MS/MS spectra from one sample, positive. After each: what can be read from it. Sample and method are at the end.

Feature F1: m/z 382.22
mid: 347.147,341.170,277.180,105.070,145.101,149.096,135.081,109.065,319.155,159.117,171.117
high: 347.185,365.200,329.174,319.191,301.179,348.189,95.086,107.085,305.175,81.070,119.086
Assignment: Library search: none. No confident formula. Low-mass fragments fit 171.117 C13H15+, 159.117 C12H15+, 145.101 C11H13+, 135.081 C9H11O+, 119.086 C9H11+, 109.065 C7H9O+, 107.085 C8H11+, 105.070 C8H9+, 95.086 C7H11+, 81.070 C6H9+. Eluted at 463 s.

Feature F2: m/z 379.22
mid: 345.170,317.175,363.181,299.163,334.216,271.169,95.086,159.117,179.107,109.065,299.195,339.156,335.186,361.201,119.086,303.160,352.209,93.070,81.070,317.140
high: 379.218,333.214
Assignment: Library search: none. No confident formula. Low-mass fragments fit 159.117 C12H15+, 119.086 C9H11+, 95.086 C7H11+, 93.070 C7H9+, 81.070 C6H9+. Eluted at 471 s.

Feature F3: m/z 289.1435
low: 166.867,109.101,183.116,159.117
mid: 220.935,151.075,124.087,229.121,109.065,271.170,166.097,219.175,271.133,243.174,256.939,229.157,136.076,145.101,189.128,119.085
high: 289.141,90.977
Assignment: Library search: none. No confident formula. Low-mass fragments fit 166.097 C8H12N3O+, 159.117 C12H15+, 145.101 C11H13+, 136.076 C8H10NO+, 124.087 C6H10N3+, 119.085 C9H11+, 109.101 C8H13+, 109.065 C7H9O+. Eluted at 467 s.

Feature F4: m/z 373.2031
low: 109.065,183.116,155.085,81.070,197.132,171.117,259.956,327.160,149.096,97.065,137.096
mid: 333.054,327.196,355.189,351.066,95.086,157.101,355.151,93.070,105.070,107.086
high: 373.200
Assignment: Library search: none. No confident formula. Low-mass fragments fit 171.117 C13H15+, 157.101 C12H13+, 155.085 C12H11+, 109.065 C7H9O+, 107.086 C8H11+, 105.070 C8H9+, 97.065 C6H9O+, 95.086 C7H11+, 93.070 C7H9+, 81.070 C6H9+. Eluted at 461 s.

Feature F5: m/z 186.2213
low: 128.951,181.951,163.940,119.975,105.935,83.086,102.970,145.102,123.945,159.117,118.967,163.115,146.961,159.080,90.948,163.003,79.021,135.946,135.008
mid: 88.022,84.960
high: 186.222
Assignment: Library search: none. No confident formula. Eluted at 463 s.

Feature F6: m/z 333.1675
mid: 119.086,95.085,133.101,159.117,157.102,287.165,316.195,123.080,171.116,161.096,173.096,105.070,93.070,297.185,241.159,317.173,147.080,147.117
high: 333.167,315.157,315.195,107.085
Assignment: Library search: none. No confident formula. Low-mass fragments fit 171.116 C13H15+, 159.117 C12H15+, 157.102 C12H13+, 147.117 C11H15+, 133.101 C10H13+, 119.086 C9H11+, 107.085 C8H11+, 105.070 C8H9+, 95.085 C7H11+, 93.070 C7H9+. Eluted at 463 s.

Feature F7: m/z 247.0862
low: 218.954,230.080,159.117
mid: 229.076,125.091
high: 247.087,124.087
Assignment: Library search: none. No confident formula. Low-mass fragments fit 124.087 C6H10N3+. Eluted at 472 s.

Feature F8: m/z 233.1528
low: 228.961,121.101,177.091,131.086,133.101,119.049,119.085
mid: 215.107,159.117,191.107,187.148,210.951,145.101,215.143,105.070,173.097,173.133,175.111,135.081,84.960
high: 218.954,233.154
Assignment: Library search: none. No confident formula. Low-mass fragments fit 173.133 C13H17+, 159.117 C12H15+, 145.101 C11H13+, 135.081 C9H11O+, 105.070 C8H9+. Eluted at 461 s.

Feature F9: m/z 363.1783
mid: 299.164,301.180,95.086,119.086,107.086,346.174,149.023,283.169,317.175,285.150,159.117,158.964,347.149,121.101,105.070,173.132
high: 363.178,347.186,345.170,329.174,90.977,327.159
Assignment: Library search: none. No confident formula. Low-mass fragments fit 173.132 C13H17+, 159.117 C12H15+, 121.101 C9H13+, 119.086 C9H11+, 107.086 C8H11+, 105.070 C8H9+, 95.086 C7H11+. Eluted at 465 s.

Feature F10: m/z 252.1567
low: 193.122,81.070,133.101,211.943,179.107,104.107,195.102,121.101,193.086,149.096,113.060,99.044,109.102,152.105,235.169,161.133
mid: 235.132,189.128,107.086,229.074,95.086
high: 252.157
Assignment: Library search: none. No confident formula. Low-mass fragments fit 113.060 C6H9O2+, 109.102 C8H13+, 104.107 C5H14NO+, 95.086 C7H11+, 81.070 C6H9+. Eluted at 467 s.

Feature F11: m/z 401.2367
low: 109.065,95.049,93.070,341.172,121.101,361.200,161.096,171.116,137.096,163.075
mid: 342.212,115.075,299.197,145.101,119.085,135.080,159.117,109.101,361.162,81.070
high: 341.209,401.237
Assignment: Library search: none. No confident formula. Low-mass fragments fit 159.117 C12H15+, 145.101 C11H13+, 119.085 C9H11+, 109.101 C8H13+, 81.070 C6H9+. Eluted at 458 s.

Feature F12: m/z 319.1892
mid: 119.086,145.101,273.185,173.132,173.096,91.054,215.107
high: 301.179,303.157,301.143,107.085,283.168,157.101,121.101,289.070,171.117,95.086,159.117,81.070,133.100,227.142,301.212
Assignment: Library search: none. No confident formula. Low-mass fragments fit 173.132 C13H17+, 171.117 C13H15+, 159.117 C12H15+, 157.101 C12H13+, 145.101 C11H13+, 133.100 C10H13+, 121.101 C9H13+, 119.086 C9H11+, 107.085 C8H11+, 95.086 C7H11+, 91.054 C7H7+, 81.070 C6H9+. Eluted at 468 s.

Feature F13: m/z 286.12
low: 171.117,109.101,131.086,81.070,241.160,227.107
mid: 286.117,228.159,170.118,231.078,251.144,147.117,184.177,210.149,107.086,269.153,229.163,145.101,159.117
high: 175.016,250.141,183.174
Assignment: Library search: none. No confident formula. Low-mass fragments fit 159.117 C12H15+, 147.117 C11H15+, 145.101 C11H13+, 107.086 C8H11+. Eluted at 464 s.

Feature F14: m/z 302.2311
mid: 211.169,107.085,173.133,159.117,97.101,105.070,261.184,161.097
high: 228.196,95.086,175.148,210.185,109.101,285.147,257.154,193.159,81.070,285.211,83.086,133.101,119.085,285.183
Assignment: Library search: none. No confident formula. Low-mass fragments fit 109.101 C8H13+, 97.101 C7H13+, 95.086 C7H11+, 83.086 C6H11+, 81.070 C6H9+. Eluted at 462 s.

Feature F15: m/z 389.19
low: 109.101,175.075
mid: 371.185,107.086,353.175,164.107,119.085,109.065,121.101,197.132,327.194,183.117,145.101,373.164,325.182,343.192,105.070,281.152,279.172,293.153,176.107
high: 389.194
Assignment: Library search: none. No confident formula. Low-mass fragments fit 164.107 C10H14NO+, 145.101 C11H13+, 121.101 C9H13+, 119.085 C9H11+, 109.101 C8H13+, 107.086 C8H11+, 105.070 C8H9+. Eluted at 472 s.

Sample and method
Source given for the study: environmental samples
Acquired on: Q Exactive
Preparation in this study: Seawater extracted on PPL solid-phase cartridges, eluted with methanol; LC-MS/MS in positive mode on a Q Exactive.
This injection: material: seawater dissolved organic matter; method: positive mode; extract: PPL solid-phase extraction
Dataset: Marine DOM Hawaii K-Bay Survey
Accession: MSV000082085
